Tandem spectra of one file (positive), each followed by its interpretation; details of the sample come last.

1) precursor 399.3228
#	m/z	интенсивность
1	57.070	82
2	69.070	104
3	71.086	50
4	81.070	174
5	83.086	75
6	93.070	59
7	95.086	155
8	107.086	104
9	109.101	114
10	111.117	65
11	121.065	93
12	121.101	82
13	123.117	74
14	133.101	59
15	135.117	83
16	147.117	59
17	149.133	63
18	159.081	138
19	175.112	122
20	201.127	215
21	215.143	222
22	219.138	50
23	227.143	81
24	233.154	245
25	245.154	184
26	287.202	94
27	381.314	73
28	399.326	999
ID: Best ion formula, uncertain: C27H43O2+. Confidence 0.74. Retention 335 s.
Chance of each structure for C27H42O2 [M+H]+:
  CC(C)CCCC(C)C1CCC2C3=C(CCC21C)C1(C)CCC(O)CC1=CC3=O 0.20
  not listed 0.80
Annotated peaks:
  399.326 C27H43O2+ precursor
  381.314 C27H41O+ loss of H2O
  287.202 C19H27O2+ loss of C8H16
  245.154 C16H21O2+ loss of C11H22
  233.154 C15H21O2+ loss of C12H22
  227.143 C16H19O+ loss of C11H24O
  219.138 C14H19O2+ loss of C13H24
  215.143 C15H19O+ loss of C12H24O
  201.127 C14H17O+ loss of C13H26O
  175.112 C12H15O+
  159.081 C11H11O+
  149.133 C11H17+
  147.117 C11H15+
  135.117 C10H15+
  133.101 C10H13+
  123.117 C9H15+
  121.101 C9H13+
  121.065 C8H9O+
  111.117 C8H15+
  109.101 C8H13+
  107.086 C8H11+
  95.086 C7H11+
  93.070 C7H9+
  83.086 C6H11+
  81.070 C6H9+
  71.086 C5H11+
  69.070 C5H9+
  57.070 C4H9+

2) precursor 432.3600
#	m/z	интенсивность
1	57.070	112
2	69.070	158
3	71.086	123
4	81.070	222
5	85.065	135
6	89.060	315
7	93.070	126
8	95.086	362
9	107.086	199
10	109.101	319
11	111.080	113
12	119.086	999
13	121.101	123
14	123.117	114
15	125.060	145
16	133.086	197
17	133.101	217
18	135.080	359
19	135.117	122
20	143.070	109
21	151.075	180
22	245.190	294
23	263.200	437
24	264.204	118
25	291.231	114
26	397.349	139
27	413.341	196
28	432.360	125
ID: Small ions: 135.117 C10H15+, 133.101 C10H13+, 123.117 C9H15+, 121.101 C9H13+, 119.086 C9H11+, 109.101 C8H13+, 107.086 C8H11+, 95.086 C7H11+, 93.070 C7H9+, 89.060 C4H9O2+, 81.070 C6H9+, 71.086 C5H11+, 69.070 C5H9+, 57.070 C4H9+. Retention 336 s.

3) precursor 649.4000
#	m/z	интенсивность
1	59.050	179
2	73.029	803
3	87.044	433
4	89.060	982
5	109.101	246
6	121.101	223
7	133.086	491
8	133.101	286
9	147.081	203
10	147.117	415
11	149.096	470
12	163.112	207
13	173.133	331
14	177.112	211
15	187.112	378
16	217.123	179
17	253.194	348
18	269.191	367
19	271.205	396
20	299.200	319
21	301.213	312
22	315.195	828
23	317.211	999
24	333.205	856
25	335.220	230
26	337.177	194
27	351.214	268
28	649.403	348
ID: Small ions: 173.133 C13H17+, 147.117 C11H15+, 133.101 C10H13+, 121.101 C9H13+, 109.101 C8H13+, 89.060 C4H9O2+, 87.044 C4H7O2+, 73.029 C3H5O2+, 59.050 C3H7O+. Retention 336 s.

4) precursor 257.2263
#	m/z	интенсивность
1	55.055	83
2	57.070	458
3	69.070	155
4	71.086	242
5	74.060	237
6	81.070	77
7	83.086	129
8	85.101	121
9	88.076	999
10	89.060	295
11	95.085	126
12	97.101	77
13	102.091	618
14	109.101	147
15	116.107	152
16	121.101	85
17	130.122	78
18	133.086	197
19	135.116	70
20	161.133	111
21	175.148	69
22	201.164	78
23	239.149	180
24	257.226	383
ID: The ion is C19H29+. This scan alone may not settle the call. Retention 337 s.

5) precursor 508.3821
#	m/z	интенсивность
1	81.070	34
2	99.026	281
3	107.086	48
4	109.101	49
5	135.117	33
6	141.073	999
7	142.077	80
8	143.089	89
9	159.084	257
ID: Formula candidates: C30H54NO3S+, score 0.26. Retention 337 s.

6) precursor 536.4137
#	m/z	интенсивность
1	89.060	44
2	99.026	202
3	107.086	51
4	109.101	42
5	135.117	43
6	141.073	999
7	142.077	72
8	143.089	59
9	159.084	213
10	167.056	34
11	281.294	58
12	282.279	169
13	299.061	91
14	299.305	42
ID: Formula candidates: C32H58NO3S+, score 0.61. Assuming C32H58NO3S+: assigned ions: 282.279 C18H36NO+, 159.084 C8H15OS+, 143.089 C8H15S+, 141.073 C8H13S+, 135.117 C10H15+, 109.101 C8H13+, 107.086 C8H11+, 99.026 C5H7S+. Retention 337 s.

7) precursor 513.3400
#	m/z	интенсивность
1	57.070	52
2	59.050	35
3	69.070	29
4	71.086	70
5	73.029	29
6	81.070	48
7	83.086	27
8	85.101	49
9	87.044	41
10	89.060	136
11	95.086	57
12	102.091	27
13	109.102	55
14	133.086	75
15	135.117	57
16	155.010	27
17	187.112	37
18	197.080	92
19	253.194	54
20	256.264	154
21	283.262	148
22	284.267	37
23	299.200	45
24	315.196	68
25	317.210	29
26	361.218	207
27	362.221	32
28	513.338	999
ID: Small ions: 135.117 C10H15+, 109.102 C8H13+, 95.086 C7H11+, 89.060 C4H9O2+, 87.044 C4H7O2+, 85.101 C6H13+, 83.086 C6H11+, 81.070 C6H9+, 73.029 C3H5O2+, 71.086 C5H11+, 69.070 C5H9+, 59.050 C3H7O+, 57.070 C4H9+. Retention 337 s.

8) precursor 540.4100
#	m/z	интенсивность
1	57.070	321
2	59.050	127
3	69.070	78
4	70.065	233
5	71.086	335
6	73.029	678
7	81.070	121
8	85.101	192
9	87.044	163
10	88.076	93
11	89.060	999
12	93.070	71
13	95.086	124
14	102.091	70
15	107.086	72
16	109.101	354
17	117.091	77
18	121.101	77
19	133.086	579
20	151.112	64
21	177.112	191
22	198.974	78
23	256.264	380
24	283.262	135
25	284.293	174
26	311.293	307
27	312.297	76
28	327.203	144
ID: Best ion formula, uncertain: C27H58NO9+. Confidence 0.58. Retention 337 s.
Annotated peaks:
  327.203 C14H31O8+
  284.293 C18H38NO+
  283.262 C18H35O2+
  256.264 C16H34NO+
  177.112 C8H17O4+
  151.112 C10H15O+
  133.086 C6H13O3+
  121.101 C9H13+
  117.091 C6H13O2+
  109.101 C8H13+
  107.086 C8H11+
  95.086 C7H11+
  93.070 C7H9+
  89.060 C4H9O2+
  87.044 C4H7O2+
  85.101 C6H13+
  81.070 C6H9+
  73.029 C3H5O2+
  71.086 C5H11+
  69.070 C5H9+
  59.050 C3H7O+
  57.070 C4H9+

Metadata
Sample origin: Rattus norvegicus
Acquired on: Q Exactive
Study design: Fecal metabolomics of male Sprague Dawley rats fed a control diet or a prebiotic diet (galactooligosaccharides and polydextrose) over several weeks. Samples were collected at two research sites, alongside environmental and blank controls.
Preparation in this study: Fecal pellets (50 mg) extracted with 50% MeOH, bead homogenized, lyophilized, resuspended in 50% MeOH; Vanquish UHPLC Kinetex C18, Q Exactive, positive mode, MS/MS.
Material: feces
Data set: ONR RatStudy
Accession: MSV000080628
